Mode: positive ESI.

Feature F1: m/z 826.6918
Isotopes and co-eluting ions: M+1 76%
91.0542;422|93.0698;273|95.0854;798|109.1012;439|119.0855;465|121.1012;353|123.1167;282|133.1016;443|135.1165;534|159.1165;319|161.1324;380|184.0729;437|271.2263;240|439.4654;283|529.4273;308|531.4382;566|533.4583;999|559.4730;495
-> Low-mass fragments fit 161.1324 C12H17+, 159.1165 C12H15+, 135.1165 C10H15+, 123.1167 C9H15+, 121.1012 C9H13+, 119.0855 C9H11+, 109.1012 C8H13+, 95.0854 C7H11+, 93.0698 C7H9+, 91.0542 C7H7+. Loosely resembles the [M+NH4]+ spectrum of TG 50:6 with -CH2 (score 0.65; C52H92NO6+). Eluted at 1175 s. Collision energy 30.

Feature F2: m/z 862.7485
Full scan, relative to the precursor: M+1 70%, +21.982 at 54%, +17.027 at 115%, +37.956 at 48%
95.0854;435 C7H11+|109.1010;355 C8H13+|121.1010;148 C9H13+|123.1170;170 C9H15+|161.1325;171 C12H17+|184.0736;196|547.4758;136|549.4887;222|563.4644;999 C35H63O5+|564.4686;181|575.4929;181|577.4905;376|591.4976;147 C37H67O5+|603.5272;786|801.6360;131
-> Tentative composition C53H100NO7+. A better scan would help confirm this. Eluted at 1173 s. Collision energy 30.

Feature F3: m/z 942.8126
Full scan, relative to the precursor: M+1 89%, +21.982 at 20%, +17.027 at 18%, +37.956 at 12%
105.0697;292 C8H9+|107.0855;243 C8H11+|109.1009;390 C8H13+|119.0856;356 C9H11+|121.1012;388 C9H13+|131.0856;311 C10H11+|133.1010;358 C10H13+|135.1169;353 C10H15+|159.1166;215 C12H15+|161.1321;356 C12H17+|173.1328;259 C13H17+|175.1487;256|269.2280;214|287.2367;784 C20H31O+|339.2892;426 C21H39O3+|603.5348;999 C39H71O4+|622.4872;267|625.5223;913
-> Tentative composition C59H108NO7+. Eluted at 1173 s. Collision energy 30.

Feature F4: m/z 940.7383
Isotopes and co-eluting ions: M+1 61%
105.0694;523 C8H9+|107.0853;663 C8H11+|109.1014;473 C8H13+|117.0693;520 C9H9+|119.0852;673 C9H11+|121.1009;660 C9H13+|123.1171;361 C9H15+|131.0851;608 C10H11+|133.1008;896 C10H13+|135.1169;439 C10H15+|145.1011;591 C11H13+|159.1162;522 C12H15+|161.1325;376 C12H17+|201.1638;816 C15H21+|267.2110;345 C20H27+|335.2578;347 C21H35O3+|603.5332;335 C39H71O4+|621.4830;999
-> Ion formula C61H98NO6+; adduct and structure open. Likely class: Glycerolipids. Eluted at 1173 s. Collision energy 30.

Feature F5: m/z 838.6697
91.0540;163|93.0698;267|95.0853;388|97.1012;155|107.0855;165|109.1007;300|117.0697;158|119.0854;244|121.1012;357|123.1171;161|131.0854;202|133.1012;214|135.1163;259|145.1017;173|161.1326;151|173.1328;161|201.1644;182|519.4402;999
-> Low-mass fragments fit 161.1326 C12H17+, 135.1163 C10H15+, 133.1012 C10H13+, 131.0854 C10H11+, 121.1012 C9H13+, 119.0854 C9H11+, 117.0697 C9H9+, 109.1007 C8H13+, 107.0855 C8H11+, 97.1012 C7H13+, 95.0853 C7H11+, 93.0698 C7H9+, 91.0540 C7H7+. The spectrum may be mixed. Eluted at 1173 s. Collision energy 30.

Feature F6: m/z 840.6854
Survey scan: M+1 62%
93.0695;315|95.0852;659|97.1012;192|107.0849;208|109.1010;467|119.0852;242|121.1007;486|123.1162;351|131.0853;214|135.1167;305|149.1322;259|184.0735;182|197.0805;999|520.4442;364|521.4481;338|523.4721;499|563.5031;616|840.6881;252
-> Low-mass fragments fit 149.1322 C11H17+, 135.1167 C10H15+, 131.0853 C10H11+, 123.1162 C9H15+, 121.1007 C9H13+, 119.0852 C9H11+, 109.1010 C8H13+, 107.0849 C8H11+, 97.1012 C7H13+, 95.0852 C7H11+, 93.0695 C7H9+. Eluted at 1172 s. Collision energy 30.

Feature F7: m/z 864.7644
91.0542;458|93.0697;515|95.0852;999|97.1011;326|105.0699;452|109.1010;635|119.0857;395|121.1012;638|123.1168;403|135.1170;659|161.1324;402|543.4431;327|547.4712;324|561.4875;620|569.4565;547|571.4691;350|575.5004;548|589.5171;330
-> Low-mass fragments fit 161.1324 C12H17+, 135.1170 C10H15+, 123.1168 C9H15+, 121.1012 C9H13+, 119.0857 C9H11+, 109.1010 C8H13+, 105.0699 C8H9+, 97.1011 C7H13+, 95.0852 C7H11+, 93.0697 C7H9+, 91.0542 C7H7+. The spectrum may be mixed. Eluted at 1173 s. Collision energy 30.

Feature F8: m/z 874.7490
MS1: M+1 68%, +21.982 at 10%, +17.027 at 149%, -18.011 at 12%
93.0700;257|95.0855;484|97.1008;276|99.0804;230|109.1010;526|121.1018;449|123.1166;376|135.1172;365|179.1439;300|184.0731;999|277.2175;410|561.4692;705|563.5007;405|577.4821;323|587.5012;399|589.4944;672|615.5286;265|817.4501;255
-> Low-mass fragments fit 123.1166 C9H15+, 109.1010 C8H13+, 99.0804 C6H11O+, 97.1008 C7H13+, 95.0855 C7H11+, 93.0700 C7H9+. Eluted at 1173 s. Collision energy 30.

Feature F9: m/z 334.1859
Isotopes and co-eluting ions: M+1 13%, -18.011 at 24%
76.9618;638|97.0644;999 C6H9O+|101.0598;794 C5H9O2+|113.0600;741 C6H9O2+
-> Tentative composition C15H28NO7+. Eluted at 1172 s. Collision energy 30.

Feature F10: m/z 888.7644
93.0696;439 C7H9+|95.0853;647 C7H11+|105.0696;440 C8H9+|107.0853;314 C8H11+|109.1007;430 C8H13+|117.0694;539 C9H9+|119.0853;508 C9H11+|121.1010;489 C9H13+|131.0852;811 C10H11+|133.1007;415 C10H13+|145.1009;464 C11H13+|159.1165;452 C12H15+|173.1323;332 C13H17+|187.1483;278 C14H19+|201.1634;786 C15H21+|285.2433;799|569.4549;999|575.5007;284 C37H67O4+
-> Tentative composition C55H102NO7+. The spectrum may be mixed. Eluted at 1173 s. Collision energy 30.

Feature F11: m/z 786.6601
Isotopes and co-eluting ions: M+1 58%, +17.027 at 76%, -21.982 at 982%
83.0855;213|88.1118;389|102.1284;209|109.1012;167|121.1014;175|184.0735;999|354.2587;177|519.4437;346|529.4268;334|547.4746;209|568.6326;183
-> Low-mass fragments fit 109.1012 C8H13+, 88.1118 C5H14N+, 83.0855 C6H11+. Eluted at 1174 s. Collision energy 30.

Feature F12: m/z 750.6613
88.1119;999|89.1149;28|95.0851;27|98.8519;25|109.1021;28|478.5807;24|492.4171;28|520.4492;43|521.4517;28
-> Tentative composition C46H88NO6+. Likely class: Glycerolipids. The spectrum may be mixed. Eluted at 1172 s. Collision energy 30.

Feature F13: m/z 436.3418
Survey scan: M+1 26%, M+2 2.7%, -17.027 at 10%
57.0698;121 C4H9+|71.0856;115 C5H11+|88.1119;184|132.0018;92|149.0231;999 C8H5O3+|167.0341;142 C8H7O4+
-> Ion C26H46NO4+, likely [M+NH4]+ of C26H42O4; structure open. Likely class: Benzene and substituted derivatives. Eluted at 1176 s. Collision energy 30.
Structure candidates for C26H42O4 [M+NH4]+, most likely first: Dinonyl phthalate, CCCCCCCCCOC(=O)c1ccccc1C(=O)OCCCCCCCCC 0.11 | Octyl decyl phthalate, CCCCCCCCCCOC(=O)c1ccccc1C(=O)OCCCCCCCC 0.05 | 1-O-heptyl 2-O-undecyl benzene-1,2-dicarboxylate, CCCCCCCCCCCOC(=O)c1ccccc1C(=O)OCCCCCCC 0.04 | bis(2-ethylheptyl) benzene-1,2-dicarboxylate, CCCCCC(CC)COC(=O)c1ccccc1C(=O)OCC(CC)CCCCC 0.03 | none of these 0.77

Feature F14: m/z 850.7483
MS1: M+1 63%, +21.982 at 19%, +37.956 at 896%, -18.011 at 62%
93.0695;321 C7H9+|95.0857;553 C7H11+|97.1011;378 C7H13+|109.1015;469 C8H13+|121.1013;655 C9H13+|123.1164;250 C9H15+|133.1015;314 C10H13+|135.1166;538 C10H15+|145.1023;241|147.1171;239 C11H15+|535.4750;362|537.4849;999|551.4677;509|563.4932;557|577.4852;365|585.4896;361|589.5181;558 C38H69O4+|591.5010;674
-> Ion formula C52H100NO7+; adduct and structure open. Likely class: Glycerolipids. A better scan would help confirm this. Eluted at 1174 s. Collision energy 30.

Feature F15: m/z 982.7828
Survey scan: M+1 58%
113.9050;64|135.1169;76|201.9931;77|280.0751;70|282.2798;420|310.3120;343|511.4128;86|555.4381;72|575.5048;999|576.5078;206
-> Tentative composition C57H109NO9P+. Eluted at 1174 s. Collision energy 30.

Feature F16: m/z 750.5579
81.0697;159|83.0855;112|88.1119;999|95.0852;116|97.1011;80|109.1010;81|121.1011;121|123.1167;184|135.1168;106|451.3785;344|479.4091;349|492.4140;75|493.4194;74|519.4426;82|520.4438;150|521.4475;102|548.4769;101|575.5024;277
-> Low-mass fragments fit 135.1168 C10H15+, 123.1167 C9H15+, 121.1011 C9H13+, 109.1010 C8H13+, 97.1011 C7H13+, 95.0852 C7H11+, 88.1119 C5H14N+, 83.0855 C6H11+, 81.0697 C6H9+. The spectrum may be mixed. Eluted at 1174 s. Collision energy 30.

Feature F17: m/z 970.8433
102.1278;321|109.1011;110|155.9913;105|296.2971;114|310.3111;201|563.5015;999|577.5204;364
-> Low-mass fragments fit 109.1011 C8H13+, 102.1278 C6H16N+. The spectrum may be mixed. Eluted at 1172 s. Collision energy 30.

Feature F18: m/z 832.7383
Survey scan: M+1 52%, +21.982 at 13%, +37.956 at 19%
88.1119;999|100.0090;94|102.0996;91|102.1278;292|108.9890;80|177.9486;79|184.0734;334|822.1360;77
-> Low-mass fragments fit 102.1278 C6H16N+, 88.1119 C5H14N+. Eluted at 1173 s. Collision energy 30.

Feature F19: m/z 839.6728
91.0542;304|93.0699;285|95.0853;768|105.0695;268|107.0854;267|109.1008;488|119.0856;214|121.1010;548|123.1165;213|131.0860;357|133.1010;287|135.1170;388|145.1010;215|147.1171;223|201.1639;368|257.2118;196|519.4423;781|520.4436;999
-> Low-mass fragments fit 145.1010 C11H13+, 135.1170 C10H15+, 133.1010 C10H13+, 123.1165 C9H15+, 121.1010 C9H13+, 119.0856 C9H11+, 109.1008 C8H13+, 107.0854 C8H11+, 105.0695 C8H9+, 95.0853 C7H11+, 93.0699 C7H9+, 91.0542 C7H7+. The spectrum may be mixed. Eluted at 1173 s. Collision energy 30.

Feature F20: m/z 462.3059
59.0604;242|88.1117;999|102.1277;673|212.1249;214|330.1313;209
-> Low-mass fragments fit 102.1277 C6H16N+, 88.1117 C5H14N+, 59.0604 C2H7N2+. The spectrum may be mixed. Eluted at 1173 s. Collision energy 30.

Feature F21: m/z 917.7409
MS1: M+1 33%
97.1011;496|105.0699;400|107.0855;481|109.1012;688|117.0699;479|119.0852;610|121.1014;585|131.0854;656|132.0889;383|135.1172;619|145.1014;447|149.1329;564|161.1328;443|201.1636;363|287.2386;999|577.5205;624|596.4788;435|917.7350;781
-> Tentative composition C59H98NO6+. What was isolated is the M+1 isotope of that ion. Eluted at 1176 s. Collision energy 30.

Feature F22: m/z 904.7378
95.0853;325 C7H11+|97.1009;130 C7H13+|109.1007;196 C8H13+|111.1171;93 C8H15+|121.1008;178 C9H13+|123.1163;110 C9H15+|135.1167;179 C10H15+|149.1326;93 C11H17+|245.2263;94 C18H29+|263.2363;113 C18H31O+|265.2523;93 C18H33O+|325.2743;92|339.2908;108 C24H37N+•|587.5033;760 C38H67O4+|589.5186;999 C38H69O4+|601.5188;865 C39H69O4+|602.5250;83|869.7534;138
-> Tentative composition C58H98NO6+. The spectrum may be mixed. Eluted at 1176 s. Collision energy 30.

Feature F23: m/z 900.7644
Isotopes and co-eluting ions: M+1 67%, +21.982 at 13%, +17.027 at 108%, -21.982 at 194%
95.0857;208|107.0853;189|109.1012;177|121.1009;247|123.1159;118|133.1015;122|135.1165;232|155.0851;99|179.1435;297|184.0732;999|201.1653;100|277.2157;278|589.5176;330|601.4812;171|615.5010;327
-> Low-mass fragments fit 155.0851 C12H11+, 135.1165 C10H15+, 121.1009 C9H13+, 109.1012 C8H13+, 107.0853 C8H11+, 95.0857 C7H11+. Eluted at 1174 s. Collision energy 30.

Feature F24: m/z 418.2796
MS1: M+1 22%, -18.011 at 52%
74.0965;186 C4H12N+|76.0617;164|88.1118;999 C5H14N+|102.1277;195 C6H16N+
-> Tentative composition C21H40NO7+. A better scan would help confirm this. Eluted at 1175 s. Collision energy 30.

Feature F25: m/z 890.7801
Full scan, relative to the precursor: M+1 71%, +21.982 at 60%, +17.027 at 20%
93.0696;307 C7H9+|95.0853;999 C7H11+|97.1011;298 C7H13+|107.0855;388 C8H11+|109.1011;306 C8H13+|119.0855;349 C9H11+|121.1012;741 C9H13+|123.1163;331 C9H15+|131.0853;354 C10H11+|135.1172;447 C10H15+|145.1014;304 C11H13+|149.1328;274 C11H17+|571.4634;272|573.4867;833 C37H65O4+|575.5056;844|577.5137;383|587.5090;538|601.5205;881
-> Ion formula C55H104NO7+; adduct and structure open. Likely class: Glycerolipids. A better scan would help confirm this. Eluted at 1173 s. Collision energy 30.

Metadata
Sample origin: Caenorhabditis elegans
Mass spectrometer: Thermo Orbitrap ID-X Tribrid
Medium: NGM plates with OP50, 51 mM NaCl
Material: whole worms (day 1 adults)
Genotype: wild type
Time: day 1 adult
Method: positive mode lipidomics, C18
Run details: sample source: C.Elegans tissue
Title: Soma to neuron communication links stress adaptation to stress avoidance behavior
